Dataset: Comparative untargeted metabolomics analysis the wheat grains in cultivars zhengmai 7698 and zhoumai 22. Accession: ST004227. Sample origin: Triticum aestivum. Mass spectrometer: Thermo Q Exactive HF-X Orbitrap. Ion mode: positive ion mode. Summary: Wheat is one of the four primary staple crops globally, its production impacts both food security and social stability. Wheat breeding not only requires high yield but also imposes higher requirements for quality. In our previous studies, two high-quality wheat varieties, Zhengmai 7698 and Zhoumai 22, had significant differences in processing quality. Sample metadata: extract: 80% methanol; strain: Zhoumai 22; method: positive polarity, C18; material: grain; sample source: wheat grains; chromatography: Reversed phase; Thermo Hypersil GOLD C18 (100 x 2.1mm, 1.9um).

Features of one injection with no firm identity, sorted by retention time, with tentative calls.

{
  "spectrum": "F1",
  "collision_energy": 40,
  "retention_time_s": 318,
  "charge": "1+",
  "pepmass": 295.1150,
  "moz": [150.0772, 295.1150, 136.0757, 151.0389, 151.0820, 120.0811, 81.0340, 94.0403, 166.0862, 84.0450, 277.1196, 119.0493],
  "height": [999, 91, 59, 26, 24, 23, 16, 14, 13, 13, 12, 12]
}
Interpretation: Ion formula probably C11H15N6O4+. Estimated probability 0.56.
Fragment ions: 295.1150 precursor; 136.0757 C8H10NO+ loss of C3H5N5O3
Chance of each structure for C11H14N6O4 [M+H]+: 0.17 CNc1ncnc2c1ncn2C1OC(C(=O)O)C(N)C1O; 0.04 CC(O)C(NC(=O)N(C)c1ncnc2nc[nH]c12)C(=O)O; 0.79 none of these

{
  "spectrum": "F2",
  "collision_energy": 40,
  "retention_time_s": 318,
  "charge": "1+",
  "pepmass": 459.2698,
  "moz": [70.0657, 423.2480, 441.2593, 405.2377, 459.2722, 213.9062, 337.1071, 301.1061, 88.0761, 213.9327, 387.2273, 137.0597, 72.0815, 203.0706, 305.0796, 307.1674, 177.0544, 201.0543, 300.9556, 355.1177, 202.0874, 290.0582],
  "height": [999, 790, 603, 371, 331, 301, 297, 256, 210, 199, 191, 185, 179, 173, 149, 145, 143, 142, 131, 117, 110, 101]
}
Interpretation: Losses from the precursor: H2O to 441.2593. Small ions: 88.0761 C4H10NO+, 72.0815 C4H10N+, 70.0657 C4H8N+.

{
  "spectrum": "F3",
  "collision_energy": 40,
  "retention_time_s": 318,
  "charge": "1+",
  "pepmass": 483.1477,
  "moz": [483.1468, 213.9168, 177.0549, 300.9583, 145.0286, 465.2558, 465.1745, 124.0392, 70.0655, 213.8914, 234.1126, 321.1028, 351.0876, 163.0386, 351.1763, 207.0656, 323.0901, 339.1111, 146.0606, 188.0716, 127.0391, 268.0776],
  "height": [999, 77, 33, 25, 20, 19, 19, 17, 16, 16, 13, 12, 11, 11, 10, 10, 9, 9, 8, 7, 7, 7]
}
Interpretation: Small ions: 127.0391 C6H7O3+, 70.0655 C4H8N+.

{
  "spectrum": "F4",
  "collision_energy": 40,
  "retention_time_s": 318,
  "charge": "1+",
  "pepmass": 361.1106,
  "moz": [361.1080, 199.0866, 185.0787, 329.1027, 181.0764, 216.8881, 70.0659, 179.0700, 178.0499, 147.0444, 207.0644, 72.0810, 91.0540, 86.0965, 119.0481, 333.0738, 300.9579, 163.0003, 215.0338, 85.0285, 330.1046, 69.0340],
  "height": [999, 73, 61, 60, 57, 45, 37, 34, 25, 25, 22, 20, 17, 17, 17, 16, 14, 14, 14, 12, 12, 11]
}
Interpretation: Losses from the precursor: C6H8O6 to 185.0787. Small ions: 91.0540 C7H7+, 86.0965 C5H12N+, 85.0285 C4H5O2+, 72.0810 C4H10N+, 70.0659 C4H8N+, 69.0340 C4H5O+.

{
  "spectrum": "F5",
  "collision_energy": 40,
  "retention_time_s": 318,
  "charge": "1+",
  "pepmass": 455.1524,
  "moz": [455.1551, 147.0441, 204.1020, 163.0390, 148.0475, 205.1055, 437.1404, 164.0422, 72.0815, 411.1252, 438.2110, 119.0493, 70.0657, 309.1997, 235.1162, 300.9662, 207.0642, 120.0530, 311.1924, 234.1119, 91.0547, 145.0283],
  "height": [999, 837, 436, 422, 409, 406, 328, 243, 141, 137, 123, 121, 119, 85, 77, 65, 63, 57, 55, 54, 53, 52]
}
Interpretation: Small ions: 91.0547 C7H7+, 72.0815 C4H10N+, 70.0657 C4H8N+. The spectrum may be mixed.

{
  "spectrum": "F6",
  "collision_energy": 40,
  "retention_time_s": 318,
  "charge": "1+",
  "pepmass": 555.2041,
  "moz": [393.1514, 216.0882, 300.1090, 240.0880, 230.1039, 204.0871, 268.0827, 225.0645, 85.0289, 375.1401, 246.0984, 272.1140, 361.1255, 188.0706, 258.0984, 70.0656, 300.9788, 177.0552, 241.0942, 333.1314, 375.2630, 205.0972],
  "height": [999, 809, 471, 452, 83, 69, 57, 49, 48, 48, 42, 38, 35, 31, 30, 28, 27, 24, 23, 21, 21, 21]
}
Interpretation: Candidate ion formulas, none certain: C21H35N2O15+, score 0.48. Losses from the precursor: C6H10O5 to 393.1514.

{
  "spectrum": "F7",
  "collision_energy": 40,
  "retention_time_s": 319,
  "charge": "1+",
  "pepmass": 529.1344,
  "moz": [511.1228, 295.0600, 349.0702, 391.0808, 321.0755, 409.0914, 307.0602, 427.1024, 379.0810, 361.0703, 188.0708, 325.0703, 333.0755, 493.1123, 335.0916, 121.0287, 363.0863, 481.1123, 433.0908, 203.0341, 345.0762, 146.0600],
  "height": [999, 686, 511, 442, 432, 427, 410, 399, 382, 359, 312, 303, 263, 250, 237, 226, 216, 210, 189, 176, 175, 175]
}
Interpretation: Unknown.

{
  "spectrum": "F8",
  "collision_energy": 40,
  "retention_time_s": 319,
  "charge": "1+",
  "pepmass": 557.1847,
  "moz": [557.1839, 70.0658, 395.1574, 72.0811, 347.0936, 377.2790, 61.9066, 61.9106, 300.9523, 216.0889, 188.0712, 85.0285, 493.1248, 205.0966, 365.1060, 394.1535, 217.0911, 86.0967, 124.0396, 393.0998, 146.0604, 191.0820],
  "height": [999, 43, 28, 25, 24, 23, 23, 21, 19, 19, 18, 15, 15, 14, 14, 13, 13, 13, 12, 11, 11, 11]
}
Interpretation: Small ions: 124.0396 C6H6NO2+, 86.0967 C5H12N+, 85.0285 C4H5O2+, 72.0811 C4H10N+, 70.0658 C4H8N+.

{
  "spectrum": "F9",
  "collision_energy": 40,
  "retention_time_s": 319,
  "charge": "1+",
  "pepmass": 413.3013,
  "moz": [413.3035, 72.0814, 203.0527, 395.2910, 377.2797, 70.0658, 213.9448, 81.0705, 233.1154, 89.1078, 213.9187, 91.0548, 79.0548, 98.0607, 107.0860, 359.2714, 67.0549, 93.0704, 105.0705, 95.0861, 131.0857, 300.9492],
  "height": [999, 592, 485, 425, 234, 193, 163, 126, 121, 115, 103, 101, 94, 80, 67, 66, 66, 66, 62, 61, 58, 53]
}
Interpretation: Ion formula probably C22H41N2O5+. This spectrum alone may not be enough to confirm it. Estimated probability 0.69.
Fragment ions: 413.3035 precursor; 395.2910 C22H39N2O4+ loss of H2O; 377.2797 C22H37N2O3+ loss of 2 H2O; 359.2714 C22H35N2O2+ loss of 3 H2O; 131.0857 C10H11+; 107.0860 C8H11+; 105.0705 C8H9+; 98.0607 C5H8NO+; 95.0861 C7H11+; 93.0704 C7H9+; 91.0548 C7H7+; 89.1078 C4H13N2+; 81.0705 C6H9+; 79.0548 C6H7+; 72.0814 C4H10N+; 70.0658 C4H8N+; 67.0549 C5H7+

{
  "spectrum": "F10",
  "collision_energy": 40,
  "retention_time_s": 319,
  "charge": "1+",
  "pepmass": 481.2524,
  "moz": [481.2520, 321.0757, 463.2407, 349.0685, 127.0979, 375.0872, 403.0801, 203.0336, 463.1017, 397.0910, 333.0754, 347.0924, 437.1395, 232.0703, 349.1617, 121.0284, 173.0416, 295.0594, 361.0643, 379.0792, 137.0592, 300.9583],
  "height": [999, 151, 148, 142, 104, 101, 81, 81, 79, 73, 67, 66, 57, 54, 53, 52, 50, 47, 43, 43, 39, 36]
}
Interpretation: Small ions: 127.0979 C5H11N4+. The spectrum may be mixed.

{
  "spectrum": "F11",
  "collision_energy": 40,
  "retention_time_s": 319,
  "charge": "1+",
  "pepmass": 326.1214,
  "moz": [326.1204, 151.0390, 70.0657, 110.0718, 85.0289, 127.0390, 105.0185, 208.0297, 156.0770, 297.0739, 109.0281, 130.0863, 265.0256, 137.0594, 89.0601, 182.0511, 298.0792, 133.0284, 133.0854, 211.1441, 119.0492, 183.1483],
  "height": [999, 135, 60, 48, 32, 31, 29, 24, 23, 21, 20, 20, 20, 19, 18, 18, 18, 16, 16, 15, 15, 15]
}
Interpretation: Small ions: 156.0770 C6H10N3O2+, 130.0863 C6H12NO2+, 110.0718 C5H8N3+, 105.0185 C3H5O4+, 89.0601 C4H9O2+, 85.0289 C4H5O2+, 70.0657 C4H8N+.

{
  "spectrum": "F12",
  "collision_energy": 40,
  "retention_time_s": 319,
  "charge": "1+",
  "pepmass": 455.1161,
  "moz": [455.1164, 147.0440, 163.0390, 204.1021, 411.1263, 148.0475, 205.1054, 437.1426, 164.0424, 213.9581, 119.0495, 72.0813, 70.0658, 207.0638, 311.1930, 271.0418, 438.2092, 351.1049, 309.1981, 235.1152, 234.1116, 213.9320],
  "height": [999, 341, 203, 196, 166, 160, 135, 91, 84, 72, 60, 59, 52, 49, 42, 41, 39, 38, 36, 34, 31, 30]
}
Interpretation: Losses from the precursor: CO2 to 411.1263. Small ions: 72.0813 C4H10N+, 70.0658 C4H8N+. The spectrum may be mixed.

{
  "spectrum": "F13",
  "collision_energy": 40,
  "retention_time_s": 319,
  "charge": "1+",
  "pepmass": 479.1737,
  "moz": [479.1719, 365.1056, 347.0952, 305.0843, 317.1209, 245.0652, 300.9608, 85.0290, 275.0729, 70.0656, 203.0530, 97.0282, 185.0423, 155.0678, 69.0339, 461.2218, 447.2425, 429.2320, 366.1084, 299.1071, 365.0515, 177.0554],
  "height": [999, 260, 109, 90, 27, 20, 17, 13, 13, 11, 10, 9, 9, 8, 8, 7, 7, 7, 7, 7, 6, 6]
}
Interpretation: Losses from the precursor: C6H10O5 to 317.1209. Small ions: 85.0290 C4H5O2+.

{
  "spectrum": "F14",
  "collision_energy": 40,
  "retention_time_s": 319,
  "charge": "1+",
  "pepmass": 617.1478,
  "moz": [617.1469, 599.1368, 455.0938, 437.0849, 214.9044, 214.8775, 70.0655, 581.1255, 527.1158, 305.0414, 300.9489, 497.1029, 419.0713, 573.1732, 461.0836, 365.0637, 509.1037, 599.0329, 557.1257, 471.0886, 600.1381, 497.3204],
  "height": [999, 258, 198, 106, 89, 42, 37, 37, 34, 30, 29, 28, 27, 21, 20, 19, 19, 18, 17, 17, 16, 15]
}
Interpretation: Losses from the precursor: C6H12O6 to 437.0849. Small ions: 70.0655 C4H8N+.

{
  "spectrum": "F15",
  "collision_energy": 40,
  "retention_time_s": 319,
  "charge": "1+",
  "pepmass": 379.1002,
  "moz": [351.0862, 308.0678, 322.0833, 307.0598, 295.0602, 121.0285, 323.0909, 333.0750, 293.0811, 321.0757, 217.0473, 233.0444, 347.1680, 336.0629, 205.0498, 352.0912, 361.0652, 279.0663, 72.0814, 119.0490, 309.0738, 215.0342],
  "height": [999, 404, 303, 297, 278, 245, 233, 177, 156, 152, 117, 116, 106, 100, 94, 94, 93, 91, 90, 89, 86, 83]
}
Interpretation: Losses from the precursor: C6H10O5 to 217.0473. Small ions: 72.0814 C4H10N+.

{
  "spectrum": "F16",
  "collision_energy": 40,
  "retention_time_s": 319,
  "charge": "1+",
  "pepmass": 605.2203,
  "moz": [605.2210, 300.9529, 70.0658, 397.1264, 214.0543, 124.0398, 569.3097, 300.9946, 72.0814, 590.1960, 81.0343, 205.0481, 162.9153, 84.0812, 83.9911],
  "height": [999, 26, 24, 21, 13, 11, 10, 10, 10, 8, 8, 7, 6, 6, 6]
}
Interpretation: Small ions: 124.0398 C6H6NO2+, 84.0812 C5H10N+, 81.0343 C5H5O+, 72.0814 C4H10N+, 70.0658 C4H8N+.

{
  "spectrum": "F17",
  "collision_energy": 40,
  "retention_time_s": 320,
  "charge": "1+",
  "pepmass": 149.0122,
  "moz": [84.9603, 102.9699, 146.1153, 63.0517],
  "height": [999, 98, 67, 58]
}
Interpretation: Likely inorganic or metal-containing ion. Estimated probability 0.65.

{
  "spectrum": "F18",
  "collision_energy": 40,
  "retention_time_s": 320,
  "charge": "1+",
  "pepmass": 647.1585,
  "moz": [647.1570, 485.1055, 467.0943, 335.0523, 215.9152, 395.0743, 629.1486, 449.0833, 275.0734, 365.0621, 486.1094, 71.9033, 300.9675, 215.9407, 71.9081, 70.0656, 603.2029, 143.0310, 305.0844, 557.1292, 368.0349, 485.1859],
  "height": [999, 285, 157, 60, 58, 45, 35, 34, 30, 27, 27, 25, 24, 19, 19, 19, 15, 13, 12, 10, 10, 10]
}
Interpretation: [M+Na]+ of C28H32O16; a weak lead is COc1cc(-c2cc(=O)c3c(O)c(C4OC(CO)C(O)C(O)C4O)c(O)cc3o2)ccc1OC1OC(CO)C(O)C(O)C1O or something close to it. Likely class: Flavonoids. Estimated probability 0.52.
Fragment ions: 647.1570 precursor; 629.1486 C28H30NaO15+ loss of H2O; 485.1055 C22H22NaO11+ loss of C6H10O5; 467.0943 C22H20NaO10+ loss of C6H12O6; 395.0743 C19H16NaO8+; 335.0523 C17H12NaO6+; 305.0844 C10H18NaO9+; 300.9675 C6H5O14+; 275.0734 C9H16NaO8+; 143.0310 C4H8NaO4+

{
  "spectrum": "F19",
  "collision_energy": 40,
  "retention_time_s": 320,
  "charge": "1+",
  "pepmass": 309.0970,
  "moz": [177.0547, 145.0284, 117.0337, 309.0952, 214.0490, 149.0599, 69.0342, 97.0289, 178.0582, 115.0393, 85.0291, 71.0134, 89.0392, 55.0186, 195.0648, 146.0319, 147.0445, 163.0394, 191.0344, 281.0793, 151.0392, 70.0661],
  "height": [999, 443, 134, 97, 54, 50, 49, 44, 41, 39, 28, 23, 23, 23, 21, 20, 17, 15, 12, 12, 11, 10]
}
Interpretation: Ion C15H17O7+, likely [M+H]+ of C15H16O7; structure open. Likely class: Cinnamic acids and derivatives. Estimated probability 0.87.
Fragment ions: 309.0952 precursor; 177.0547 C10H9O3+ loss of C5H8O4; 149.0599 C9H9O2+ loss of C6H8O5; 145.0284 C9H5O2+ loss of C6H12O5; 117.0337 C8H5O+ loss of C7H12O6; 97.0289 C5H5O2+; 69.0342 C4H5O+

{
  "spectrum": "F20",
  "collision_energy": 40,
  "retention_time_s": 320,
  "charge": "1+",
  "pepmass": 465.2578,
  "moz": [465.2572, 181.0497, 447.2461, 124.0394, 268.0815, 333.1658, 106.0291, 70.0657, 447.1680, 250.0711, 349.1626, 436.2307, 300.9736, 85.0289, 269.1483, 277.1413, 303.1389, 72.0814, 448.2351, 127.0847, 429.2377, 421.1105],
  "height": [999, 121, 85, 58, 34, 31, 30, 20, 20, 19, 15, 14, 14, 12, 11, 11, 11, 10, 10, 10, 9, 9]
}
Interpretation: Candidate ion formulas, none certain: C22H38N2NaO7+, score 0.60. Top candidate: [M+Na]+ of C22H38N2O7. Under C22H38N2NaO7+: assigned ions: 447.2461 C22H36N2NaO6+, 436.2307 C21H35NNaO7+, 349.1626 C17H26NaO6+, 333.1658 C14H25N2O7+, 269.1483 C11H22N2NaO4+, 268.0815 C12H14NO6+, 250.0711 C12H12NO5+, 181.0497 C9H9O4+, 127.0847 C4H12N2NaO+, 124.0394 C6H6NO2+, 106.0291 C6H4NO+, 85.0289 C4H5O2+, 72.0814 C4H10N+, 70.0657 C4H8N+.

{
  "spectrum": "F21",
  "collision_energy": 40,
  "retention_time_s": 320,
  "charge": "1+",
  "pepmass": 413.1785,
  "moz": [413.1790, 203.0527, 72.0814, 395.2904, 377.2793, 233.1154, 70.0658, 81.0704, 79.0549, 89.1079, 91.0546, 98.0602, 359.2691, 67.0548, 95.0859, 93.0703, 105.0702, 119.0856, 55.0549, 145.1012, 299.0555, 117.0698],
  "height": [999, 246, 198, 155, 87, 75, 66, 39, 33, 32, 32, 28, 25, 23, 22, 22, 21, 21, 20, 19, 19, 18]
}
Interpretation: Losses from the precursor: C6H12O6 to 233.1154. Small ions: 145.1012 C11H13+, 119.0856 C9H11+, 117.0698 C9H9+, 105.0702 C8H9+, 98.0602 C5H8NO+, 95.0859 C7H11+, 93.0703 C7H9+, 91.0546 C7H7+, 89.1079 C4H13N2+, 81.0704 C6H9+, 79.0549 C6H7+, 72.0814 C4H10N+, 70.0658 C4H8N+, 67.0548 C5H7+, 55.0549 C4H7+. The spectrum may be mixed.

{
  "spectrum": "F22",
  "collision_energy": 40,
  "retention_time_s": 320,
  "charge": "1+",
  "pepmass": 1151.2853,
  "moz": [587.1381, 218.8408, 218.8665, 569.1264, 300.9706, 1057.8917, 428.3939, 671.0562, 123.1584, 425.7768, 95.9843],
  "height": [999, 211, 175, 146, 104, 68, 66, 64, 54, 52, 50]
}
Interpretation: The ion is C52H56NaO28+. Another ion of the same compound would help confirm this. Much of the strong signal is not assigned to this ion.
